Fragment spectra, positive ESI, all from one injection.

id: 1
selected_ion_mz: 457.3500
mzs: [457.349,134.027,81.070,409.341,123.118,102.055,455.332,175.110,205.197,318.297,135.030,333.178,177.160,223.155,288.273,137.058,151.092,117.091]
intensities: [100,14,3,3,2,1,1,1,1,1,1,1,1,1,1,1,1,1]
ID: Small ions: 102.055 C4H8NO2+, 81.070 C6H9+. tR 321 s.

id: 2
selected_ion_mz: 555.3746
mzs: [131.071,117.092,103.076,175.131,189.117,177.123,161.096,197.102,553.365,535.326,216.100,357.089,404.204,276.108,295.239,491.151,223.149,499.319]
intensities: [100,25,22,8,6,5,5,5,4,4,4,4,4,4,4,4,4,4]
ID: Candidate ion formulas, none certain: C28H51N4O7+, score 0.10. Small ions: 131.071 C6H11O3+, 117.092 C6H13O2+, 103.076 C5H11O2+. tR 180 s.

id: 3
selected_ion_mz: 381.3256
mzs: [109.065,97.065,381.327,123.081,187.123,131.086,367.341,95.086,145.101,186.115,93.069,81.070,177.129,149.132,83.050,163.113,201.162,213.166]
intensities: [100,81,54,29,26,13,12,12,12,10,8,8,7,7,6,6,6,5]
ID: Small ions: 149.132 C11H17+, 145.101 C11H13+, 131.086 C10H11+, 123.081 C8H11O+, 109.065 C7H9O+, 97.065 C6H9O+, 95.086 C7H11+, 93.069 C7H9+, 81.070 C6H9+. tR 514 s.

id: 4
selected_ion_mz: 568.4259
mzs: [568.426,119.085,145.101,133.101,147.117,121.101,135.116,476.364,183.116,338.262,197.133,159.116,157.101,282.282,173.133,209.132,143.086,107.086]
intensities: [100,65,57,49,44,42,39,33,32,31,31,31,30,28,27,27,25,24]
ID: Small ions: 173.133 C13H17+, 157.101 C12H13+, 147.117 C11H15+, 145.101 C11H13+, 135.116 C10H15+, 133.101 C10H13+, 121.101 C9H13+, 119.085 C9H11+, 107.086 C8H11+. tR 447 s.

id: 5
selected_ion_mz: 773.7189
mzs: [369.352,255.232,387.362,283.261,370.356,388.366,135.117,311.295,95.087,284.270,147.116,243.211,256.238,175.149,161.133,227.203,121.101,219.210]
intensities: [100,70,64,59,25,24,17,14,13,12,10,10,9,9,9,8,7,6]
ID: Possibly a dimer of the ion at 387.362. Small ions: 135.117 C10H15+, 121.101 C9H13+. tR 536 s.

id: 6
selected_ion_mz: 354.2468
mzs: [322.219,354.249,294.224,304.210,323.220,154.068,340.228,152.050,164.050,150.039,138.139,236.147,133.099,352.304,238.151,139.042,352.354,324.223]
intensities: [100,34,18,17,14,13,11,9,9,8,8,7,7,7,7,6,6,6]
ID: Candidate ion formulas, none certain: C20H36NO2S+, score 0.12. Small ions: 152.050 C11H6N+. tR 455 s.

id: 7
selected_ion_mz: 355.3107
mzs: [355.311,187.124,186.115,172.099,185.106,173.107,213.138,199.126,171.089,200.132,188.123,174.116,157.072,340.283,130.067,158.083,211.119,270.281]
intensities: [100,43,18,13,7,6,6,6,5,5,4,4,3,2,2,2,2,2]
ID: Candidate ion formulas, none certain: C24H39N2+, score 0.51. Top candidate: [M+H]+ of C24H38N2. Under C24H39N2+: main product ions: 213.138 C14H17N2+, 187.124 C12H15N2+, 173.107 C11H13N2+. tR 505 s.

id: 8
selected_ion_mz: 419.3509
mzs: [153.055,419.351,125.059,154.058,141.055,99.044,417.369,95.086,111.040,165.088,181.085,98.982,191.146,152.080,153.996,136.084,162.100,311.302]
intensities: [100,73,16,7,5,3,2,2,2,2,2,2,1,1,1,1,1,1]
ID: Best ion formula, uncertain: C27H47O3+. A better scan would help confirm this. tR 479 s.
Peak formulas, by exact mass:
- m/z 125.059 C7H9O2+
- m/z 141.055 C7H9O3+
- m/z 153.055 C8H9O3+
- m/z 419.351 C27H47O3+ (precursor)

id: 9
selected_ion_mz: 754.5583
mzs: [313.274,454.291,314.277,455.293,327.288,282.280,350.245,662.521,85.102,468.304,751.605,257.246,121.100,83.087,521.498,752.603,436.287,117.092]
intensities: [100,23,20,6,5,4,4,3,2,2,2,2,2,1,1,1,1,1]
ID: Best ion formula, uncertain: C39H81NO10P+. tR 440 s.
Peak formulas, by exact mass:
- m/z 313.274 C19H37O3+
- m/z 327.288 C20H39O3+
- m/z 454.291 C21H45NO7P+

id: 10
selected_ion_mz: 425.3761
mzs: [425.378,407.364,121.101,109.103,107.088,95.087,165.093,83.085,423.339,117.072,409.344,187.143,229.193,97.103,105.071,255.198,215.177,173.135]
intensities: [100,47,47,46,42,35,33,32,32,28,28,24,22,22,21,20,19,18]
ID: Best ion formula, uncertain: C30H49O+. Some main peaks are unassigned, so the spectrum may be mixed. tR 403 s.

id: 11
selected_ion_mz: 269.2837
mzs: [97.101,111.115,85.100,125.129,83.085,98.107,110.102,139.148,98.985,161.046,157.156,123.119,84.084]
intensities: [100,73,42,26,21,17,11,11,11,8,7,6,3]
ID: Small ions: 139.148 C10H19+, 97.101 C7H13+, 85.100 C6H13+, 83.085 C6H11+. tR 423 s.

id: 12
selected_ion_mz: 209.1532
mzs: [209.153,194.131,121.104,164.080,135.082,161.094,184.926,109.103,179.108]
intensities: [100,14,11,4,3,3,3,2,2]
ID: Best ion formula, uncertain: C13H21O2+. tR 223 s.

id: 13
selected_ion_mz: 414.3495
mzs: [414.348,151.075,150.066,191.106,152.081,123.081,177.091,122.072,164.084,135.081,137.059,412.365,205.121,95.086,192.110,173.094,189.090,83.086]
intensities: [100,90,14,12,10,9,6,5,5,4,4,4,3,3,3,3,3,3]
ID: Candidate ion formulas, none certain: C24H49NO2P+, score 0.16. Small ions: 123.081 C8H11O+. tR 499 s.

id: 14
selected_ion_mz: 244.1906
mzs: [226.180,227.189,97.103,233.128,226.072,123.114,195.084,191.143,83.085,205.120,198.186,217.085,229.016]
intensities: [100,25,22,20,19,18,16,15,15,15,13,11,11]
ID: C13H26NO3+; most likely C13H25NO3 as [M+H]+. No structure assigned. tR 177 s.
Ranked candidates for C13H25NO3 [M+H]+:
- N-Undecanoylglycine, CCCCCCCCCCC(=O)NCC(=O)O: 0.11
- something else: 0.89
Peak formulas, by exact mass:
- m/z 83.085 C6H11+
- m/z 191.143 C13H19O+ loss of 2 H2O + NH3
- m/z 198.186 C12H24NO+ loss of CH2O2
- m/z 226.180 C13H24NO2+ loss of H2O

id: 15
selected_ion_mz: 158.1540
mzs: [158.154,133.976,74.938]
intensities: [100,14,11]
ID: Best ion formula, uncertain: C9H20NO+. A better scan would help confirm this. tR 179 s.

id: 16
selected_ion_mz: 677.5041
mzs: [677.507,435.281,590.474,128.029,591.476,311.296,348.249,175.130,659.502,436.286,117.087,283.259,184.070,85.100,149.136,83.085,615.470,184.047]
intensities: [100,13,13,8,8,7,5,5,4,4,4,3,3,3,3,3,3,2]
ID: Best ion formula, uncertain: C37H70N2NaO7+. Another ion of the same compound would help confirm this. tR 474 s.

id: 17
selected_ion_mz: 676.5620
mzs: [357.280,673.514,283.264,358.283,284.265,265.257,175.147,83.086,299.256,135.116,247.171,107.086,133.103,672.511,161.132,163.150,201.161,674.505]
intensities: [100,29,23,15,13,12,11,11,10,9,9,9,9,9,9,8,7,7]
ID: Small ions: 161.132 C12H17+, 107.086 C8H11+. tR 459 s.

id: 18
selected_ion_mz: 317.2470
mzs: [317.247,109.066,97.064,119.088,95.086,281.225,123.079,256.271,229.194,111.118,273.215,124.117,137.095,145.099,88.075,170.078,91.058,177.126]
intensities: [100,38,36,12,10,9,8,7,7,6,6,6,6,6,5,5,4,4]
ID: The ion is C21H33O2+. tR 223 s.

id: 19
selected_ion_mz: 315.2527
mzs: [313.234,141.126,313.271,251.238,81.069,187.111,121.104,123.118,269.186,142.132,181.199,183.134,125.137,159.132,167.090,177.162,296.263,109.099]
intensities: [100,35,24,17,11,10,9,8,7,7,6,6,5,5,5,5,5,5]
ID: C18H35O4+; most likely C18H34O4 as [M+H]+. No structure assigned. tR 247 s.

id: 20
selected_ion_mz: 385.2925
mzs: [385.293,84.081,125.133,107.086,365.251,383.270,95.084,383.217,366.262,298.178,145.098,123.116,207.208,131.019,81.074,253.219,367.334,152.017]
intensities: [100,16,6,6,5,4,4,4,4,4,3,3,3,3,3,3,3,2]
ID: Small ions: 125.133 C9H17+, 107.086 C8H11+, 84.081 C5H10N+. Commonly read as 84.081 (lysine or pipecolate immonium), though other structures fit. tR 290 s.

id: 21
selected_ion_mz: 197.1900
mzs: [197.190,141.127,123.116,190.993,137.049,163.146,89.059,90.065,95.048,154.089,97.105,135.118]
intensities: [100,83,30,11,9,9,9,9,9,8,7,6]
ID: Best ion formula, uncertain: C13H25O+. tR 231 s.
Ranked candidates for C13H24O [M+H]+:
- 3-ethenyl-2,3,7-trimethyloct-6-en-2-ol, C=CC(C)(CCC=C(C)C)C(C)(C)O: 0.19
- 6-methyl-2-(2-methylpropyl)-3-prop-1-en-2-yloxane, C=C(C)C1CCC(C)OC1CC(C)C: 0.08
- Tridec-12-en-2-one, C=CCCCCCCCCCC(C)=O: 0.06
- something else: 0.67
Peak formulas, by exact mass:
- m/z 123.116 C9H15+ loss of C4H10O
- m/z 141.127 C9H17O+ loss of C4H8
- m/z 197.190 C13H25O+ (precursor)

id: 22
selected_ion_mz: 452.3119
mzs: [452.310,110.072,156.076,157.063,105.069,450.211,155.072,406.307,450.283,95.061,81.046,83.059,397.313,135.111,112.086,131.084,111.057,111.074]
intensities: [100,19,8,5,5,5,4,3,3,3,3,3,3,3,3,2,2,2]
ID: C24H42N3O5+; most likely C24H41N3O5 as [M+H]+. No structure assigned. tR 190 s.
Ranked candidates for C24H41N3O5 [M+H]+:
- O=C(O)CCCCCCCCCCCCCCCCC(=O)NC(Cc1cnc[nH]1)C(=O)O (in silico): 0.21
- something else: 0.79
Peak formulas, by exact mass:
- m/z 95.061 C5H7N2+
- m/z 105.069 C8H9+
- m/z 110.072 C5H8N3+
- m/z 112.086 C5H10N3+
- m/z 155.072 C11H9N+•
- m/z 157.063 C9H7N3+•
- m/z 406.307 C23H40N3O3+ loss of CH2O2
- m/z 452.310 C24H42N3O5+ (precursor)

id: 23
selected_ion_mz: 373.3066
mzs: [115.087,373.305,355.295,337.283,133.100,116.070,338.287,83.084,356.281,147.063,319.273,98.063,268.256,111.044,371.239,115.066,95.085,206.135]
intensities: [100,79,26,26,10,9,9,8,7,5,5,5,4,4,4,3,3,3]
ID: C20H41N2O4+; most likely C20H40N2O4 as [M+H]+. No structure assigned. A better scan would help confirm this. tR 232 s.
Peak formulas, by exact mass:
- m/z 115.087 C5H11N2O+
- m/z 116.070 C5H10NO2+
- m/z 355.295 C20H39N2O3+ loss of H2O
- m/z 356.281 C20H38NO4+ loss of NH3
- m/z 373.305 C20H41N2O4+ (precursor)

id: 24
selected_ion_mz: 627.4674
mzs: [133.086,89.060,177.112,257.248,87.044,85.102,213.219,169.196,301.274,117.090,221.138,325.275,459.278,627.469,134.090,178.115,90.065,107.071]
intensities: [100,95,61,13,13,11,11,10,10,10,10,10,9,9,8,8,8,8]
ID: Tentatively CCCCCCCCCCCCOCCOCCOCCOCCOCCOCCOCCOCCOCCOCCO or a related isomer (C32H66O11, [M+H]+). Likely class: Organooxygen compounds. tR 270 s.
Ranked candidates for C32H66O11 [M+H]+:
- CCCCCCCCCCCCOCCOCCOCCOCCOCCOCCOCCOCCOCCOCCO: 0.44
- something else: 0.56
Peak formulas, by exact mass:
- m/z 85.102 C6H13+
- m/z 87.044 C4H7O2+
- m/z 89.060 C4H9O2+
- m/z 107.071 C4H11O3+
- m/z 133.086 C6H13O3+
- m/z 169.196 C12H25+
- m/z 177.112 C8H17O4+
- m/z 221.138 C10H21O5+
- m/z 257.248 C16H33O2+
- m/z 301.274 C18H37O3+
- m/z 325.275 C20H37O3+
- m/z 459.278 C20H43O11+
- m/z 627.469 C32H67O11+ (precursor)

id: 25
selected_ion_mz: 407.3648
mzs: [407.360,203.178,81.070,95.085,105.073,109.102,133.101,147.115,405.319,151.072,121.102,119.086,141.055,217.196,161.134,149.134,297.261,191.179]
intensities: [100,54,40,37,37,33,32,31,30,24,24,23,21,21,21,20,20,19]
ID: Small ions: 141.055 C7H9O3+, 133.101 C10H13+, 121.102 C9H13+, 119.086 C9H11+, 95.085 C7H11+, 81.070 C6H9+. tR 455 s.

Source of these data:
Organism: Homo sapiens
MS platform: maXis
Material: feces (swab extract)
Extract: 90% ethanol
Project: AMG 500 09202016
Keywords: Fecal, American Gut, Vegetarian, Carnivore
